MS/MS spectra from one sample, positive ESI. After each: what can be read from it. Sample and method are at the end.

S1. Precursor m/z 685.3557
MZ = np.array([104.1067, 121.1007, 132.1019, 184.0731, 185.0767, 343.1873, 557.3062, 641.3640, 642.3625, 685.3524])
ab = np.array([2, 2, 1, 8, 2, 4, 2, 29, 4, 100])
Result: Likely formula C36H54O11 ([M+Na]+, ion C36H54NaO11+). Elutes at 9.4 min.
Assigned peaks: 121.1007 C9H13+; 184.0731 C9H12O4+•; 343.1873 C19H28NaO4+; 557.3062 C30H46NaO8+; 641.3640 C35H54NaO9+ (CO2 lost); 685.3524 C36H54NaO11+ precursor

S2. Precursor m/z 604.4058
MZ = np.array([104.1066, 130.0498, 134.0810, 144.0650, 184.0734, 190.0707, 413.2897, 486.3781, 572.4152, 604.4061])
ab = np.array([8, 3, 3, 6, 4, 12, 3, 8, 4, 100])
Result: By mass alone: 144.0650 C6H10NO3+, 134.0810 C5H12NO3+, 130.0498 C5H8NO3+, 104.1066 C5H14NO+. Possible markers: 104.1066 (choline). No confident formula. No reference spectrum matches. Elutes at 9.4 min.

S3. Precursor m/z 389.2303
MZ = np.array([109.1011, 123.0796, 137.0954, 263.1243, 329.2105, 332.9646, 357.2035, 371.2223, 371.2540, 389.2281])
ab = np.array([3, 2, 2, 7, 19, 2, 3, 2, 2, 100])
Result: Likely formula C21H34O5 ([M+Na]+, ion C21H34NaO5+). Elutes at 9.5 min.
Assigned peaks: 109.1011 C8H13+; 123.0796 C8H11O+; 137.0954 C9H13O+; 263.1243 C13H20NaO4+; 329.2105 C21H29O3+ (H5NaO2 lost); 357.2035 C20H30NaO4+ (CH4O lost); 389.2281 C21H34NaO5+ precursor

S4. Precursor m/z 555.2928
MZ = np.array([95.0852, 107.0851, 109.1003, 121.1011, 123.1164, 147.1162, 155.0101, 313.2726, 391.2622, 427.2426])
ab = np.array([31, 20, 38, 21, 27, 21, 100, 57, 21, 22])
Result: Tentative composition C30H44NaO8+. Elutes at 9.5 min.
Assigned peaks: 95.0852 C7H11+; 107.0851 C8H11+; 109.1003 C8H13+; 121.1011 C9H13+; 123.1164 C9H15+; 147.1162 C11H15+; 313.2726 C19H37O3+; 391.2622 C27H35O2+

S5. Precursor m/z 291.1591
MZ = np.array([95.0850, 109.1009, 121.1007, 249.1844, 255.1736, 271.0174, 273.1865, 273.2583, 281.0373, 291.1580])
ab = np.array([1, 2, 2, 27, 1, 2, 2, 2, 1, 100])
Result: Tentative composition C17H23O4+. This scan alone may not settle the call. Elutes at 9.6 min.

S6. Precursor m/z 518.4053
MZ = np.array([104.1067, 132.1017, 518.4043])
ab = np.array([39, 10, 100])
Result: [M+H]+ of C28H55NO7; a weak lead is LDGCC 18:0, CCCCCCCCCCCCCCCCCC(=O)OCC(O)COC(OCC[N+](C)(C)C)C(=O)[O-] or something close to it. Elutes at 9.7 min.
Ranked candidates for C28H55NO7 [M+H]+: 61% LDGCC 18:0, CCCCCCCCCCCCCCCCCC(=O)OCC(O)COC(OCC[N+](C)(C)C)C(=O)[O-]; 39% not listed
Assigned peaks: 104.1067 C5H14NO+; 132.1017 C6H14NO2+; 518.4043 C28H56NO7+ precursor

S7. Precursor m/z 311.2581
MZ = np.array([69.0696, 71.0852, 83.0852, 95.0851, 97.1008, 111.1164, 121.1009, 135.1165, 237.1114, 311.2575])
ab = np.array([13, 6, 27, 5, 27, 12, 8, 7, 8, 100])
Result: Likely formula C19H36O4 ([M+H-H2O]+, ion C19H35O3+). Class: Glycerolipids. Elutes at 9.7 min.
Assigned peaks: 69.0696 C5H9+; 71.0852 C5H11+; 83.0852 C6H11+; 95.0851 C7H11+; 97.1008 C7H13+; 111.1164 C8H15+; 121.1009 C9H13+; 135.1165 C10H15+; 311.2575 C19H35O3+ precursor

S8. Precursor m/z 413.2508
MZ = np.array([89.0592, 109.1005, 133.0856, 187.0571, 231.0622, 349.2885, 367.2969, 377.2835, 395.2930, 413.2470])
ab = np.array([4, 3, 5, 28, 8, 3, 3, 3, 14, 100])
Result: By mass alone: 133.0856 C6H13O3+, 109.1005 C8H13+, 89.0592 C4H9O2+. Possible markers: 133.0856 (polyethylene glycol unit), 89.0592 (polyethylene glycol unit). No confident formula. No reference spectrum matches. Elutes at 9.8 min.

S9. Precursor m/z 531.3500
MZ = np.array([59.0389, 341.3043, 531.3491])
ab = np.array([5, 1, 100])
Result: Composition C26H52NaO9+; not identified further. This ion alone may not settle the call. Elutes at 9.8 min.

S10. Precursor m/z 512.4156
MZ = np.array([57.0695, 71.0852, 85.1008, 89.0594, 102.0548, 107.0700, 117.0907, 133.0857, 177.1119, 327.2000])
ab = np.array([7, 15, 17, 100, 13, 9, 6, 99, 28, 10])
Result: [M+NH4]+ of C26H54O8; a weak lead is Dodecylheptaglycol, CCCCCCCCCCCCOCCOCCOCCOCCOCCOCCOCCO or something close to it. Class: Organooxygen compounds. Elutes at 10.1 min.
Ranked candidates for C26H54O8 [M+NH4]+: 68% Dodecylheptaglycol, CCCCCCCCCCCCOCCOCCOCCOCCOCCOCCOCCO; 32% not listed
Assigned peaks: 57.0695 C4H9+; 71.0852 C5H11+; 85.1008 C6H13+; 89.0594 C4H9O2+; 107.0700 C4H11O3+; 117.0907 C6H13O2+; 133.0857 C6H13O3+; 177.1119 C8H17O4+; 327.2000 C14H31O8+

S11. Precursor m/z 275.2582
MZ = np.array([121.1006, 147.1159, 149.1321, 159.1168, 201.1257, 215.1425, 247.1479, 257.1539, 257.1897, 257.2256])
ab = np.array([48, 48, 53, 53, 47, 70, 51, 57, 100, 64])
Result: Composition C16H35O3+; not identified further. This scan alone may not settle the call. Elutes at 10.2 min.

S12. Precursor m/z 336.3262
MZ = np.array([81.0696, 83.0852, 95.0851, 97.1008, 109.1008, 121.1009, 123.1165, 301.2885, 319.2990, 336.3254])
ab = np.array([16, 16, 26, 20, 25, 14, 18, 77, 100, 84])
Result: Composition C22H42NO+; not identified further. Elutes at 10.2 min.
Assigned peaks: 81.0696 C6H9+; 83.0852 C6H11+; 95.0851 C7H11+; 97.1008 C7H13+; 109.1008 C8H13+; 121.1009 C9H13+; 123.1165 C9H15+; 301.2885 C22H37+ (H2O + NH3 lost); 319.2990 C22H39O+ (NH3 lost); 336.3254 C22H42NO+ precursor

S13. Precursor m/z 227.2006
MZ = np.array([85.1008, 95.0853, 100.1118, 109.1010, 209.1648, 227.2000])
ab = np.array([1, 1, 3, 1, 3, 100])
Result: Tentative composition C14H27O2+. This scan alone may not settle the call. Elutes at 10.3 min.

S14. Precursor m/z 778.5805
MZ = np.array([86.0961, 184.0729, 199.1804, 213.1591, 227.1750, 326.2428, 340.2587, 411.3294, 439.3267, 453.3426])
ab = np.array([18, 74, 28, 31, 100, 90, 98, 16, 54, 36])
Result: By mass alone: 86.0961 C5H12N+. No confident formula. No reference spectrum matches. Elutes at 10.4 min.

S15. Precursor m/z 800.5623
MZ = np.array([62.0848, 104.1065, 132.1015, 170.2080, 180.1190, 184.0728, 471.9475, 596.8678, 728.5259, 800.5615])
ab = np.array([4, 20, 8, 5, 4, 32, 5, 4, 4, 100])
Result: By mass alone: 132.1015 C6H14NO2+, 104.1065 C5H14NO+. Possible markers: 104.1065 (choline). No confident formula. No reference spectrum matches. Elutes at 10.4 min.

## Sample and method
Source given for the study: environmental samples
Instrument: LTQ Orbitrap Elite
Material: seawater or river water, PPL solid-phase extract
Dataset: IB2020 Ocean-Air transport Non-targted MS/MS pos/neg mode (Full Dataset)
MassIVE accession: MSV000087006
